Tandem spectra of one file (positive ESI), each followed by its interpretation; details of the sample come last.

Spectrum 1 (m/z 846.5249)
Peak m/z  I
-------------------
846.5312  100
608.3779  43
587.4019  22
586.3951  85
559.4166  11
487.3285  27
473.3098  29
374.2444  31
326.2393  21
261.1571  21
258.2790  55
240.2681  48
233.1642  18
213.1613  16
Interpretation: Ion formula probably C41H73N7NaO10+. This ion alone may not settle the call. Confidence 0.72. Elutes at 10.0 min.
Assigned peaks: m/z 233.1642 C14H21N2O+; m/z 240.2681 C16H34N+; m/z 258.2790 C16H36NO+; m/z 846.5312 C41H73N7NaO10+ precursor

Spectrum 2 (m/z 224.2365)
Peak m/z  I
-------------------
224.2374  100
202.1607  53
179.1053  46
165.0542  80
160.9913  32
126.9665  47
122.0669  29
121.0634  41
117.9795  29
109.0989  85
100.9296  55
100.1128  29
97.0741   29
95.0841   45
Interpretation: Ion formula probably C15H30N+. Much of the strong signal is not assigned to this ion. Elutes at 10.1 min.

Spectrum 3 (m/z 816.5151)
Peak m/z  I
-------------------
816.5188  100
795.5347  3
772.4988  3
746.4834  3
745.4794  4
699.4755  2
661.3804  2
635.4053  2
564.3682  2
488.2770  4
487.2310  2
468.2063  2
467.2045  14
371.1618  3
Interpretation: [M+Na]+ of C40H71N7O9; probably Taxlllaid C, CC(C)CCC(=O)NC1C(=O)NC(C)C(=O)NC(CC(C)C)C(=O)NC(CC(C)C)C(=O)NC(CC(C)C)C(=O)NC(CC(C)C)C(=O)NC(C)C(=O)OC1C or a near isomer. Likely class: Peptidomimetics. This ion alone may not settle the call. Confidence 0.74. Elutes at 10.2 min.

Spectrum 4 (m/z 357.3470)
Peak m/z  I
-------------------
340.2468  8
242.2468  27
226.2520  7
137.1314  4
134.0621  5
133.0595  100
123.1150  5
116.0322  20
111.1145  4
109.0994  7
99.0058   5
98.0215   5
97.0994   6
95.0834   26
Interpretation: Small ions: 116.0322 C4H6NO3+, 97.0994 C7H13+. No formula scored well. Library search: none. Elutes at 10.2 min.

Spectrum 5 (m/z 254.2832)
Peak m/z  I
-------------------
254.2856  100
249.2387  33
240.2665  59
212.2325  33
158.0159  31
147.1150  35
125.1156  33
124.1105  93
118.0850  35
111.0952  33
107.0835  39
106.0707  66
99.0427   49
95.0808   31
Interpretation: No formula scored well. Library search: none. Elutes at 10.2 min.

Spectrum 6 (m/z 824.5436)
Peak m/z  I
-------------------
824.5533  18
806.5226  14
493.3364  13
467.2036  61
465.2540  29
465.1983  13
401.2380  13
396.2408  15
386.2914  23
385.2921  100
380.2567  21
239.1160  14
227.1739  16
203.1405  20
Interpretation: Likely formula C41H73N7O10 ([M+H]+, ion C41H74N7O10+). A better scan would help confirm this. Confidence 0.70. Elutes at 10.3 min.
Candidates for C41H73N7O10 [M+H]+, with the chance of each: CC(C)CC1NC(=O)C(C)NC(=O)C(NC(=O)CCCC(C)CO)C(C)OC(=O)C(C)NC(=O)C(CC(C)C)NC(=O)C(CC(C)C)NC(=O)C(CC(C)C)NC1=O (in silico) (8%); CC(C)CCC(O)C(=O)NC1C(=O)NC(C)C(=O)NC(CC(C)C)C(=O)NC(CC(C)C)C(=O)NC(CC(C)C)C(=O)NC(CC(C)C)C(=O)NC(C)C(=O)OC1C (in silico) (3%); something else (89%)
Assigned peaks: m/z 203.1405 C14H19O+; m/z 227.1739 C12H23N2O2+; m/z 239.1160 C15H15N2O+; m/z 386.2914 C22H36N5O+; m/z 465.1983 C21H29N4O8+; m/z 467.2036 C16H31N6O10+; m/z 806.5226 C41H72N7O9+

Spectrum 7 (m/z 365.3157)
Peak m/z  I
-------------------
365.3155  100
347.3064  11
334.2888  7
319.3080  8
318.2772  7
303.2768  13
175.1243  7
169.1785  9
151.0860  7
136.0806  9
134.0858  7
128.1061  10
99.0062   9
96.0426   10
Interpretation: Losses from the precursor: H2O to 347.3064, CH2O2 to 319.3080. No formula scored well. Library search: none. Elutes at 10.5 min.

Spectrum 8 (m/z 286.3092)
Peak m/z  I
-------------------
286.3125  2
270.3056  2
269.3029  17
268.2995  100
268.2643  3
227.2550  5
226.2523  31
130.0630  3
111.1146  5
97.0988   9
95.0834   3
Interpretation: [M+H]+ of C18H39NO; a weak lead is 1-aminooctadecan-4-ol, CCCCCCCCCCCCCCC(O)CCCN or something close to it. Confidence 0.52. Elutes at 10.9 min.
Assigned peaks: m/z 97.0988 C7H13+; m/z 111.1146 C8H15+; m/z 226.2523 C15H32N+; m/z 268.2995 C18H38N+

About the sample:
Organism or sample type: Xenorhabdus
Acquired on: impact
Preparation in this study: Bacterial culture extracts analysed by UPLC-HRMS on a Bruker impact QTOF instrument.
Project: Xenorhabdus Photorhabdus GoetheUni
Tags: Xenorhabdus, Photorhabus
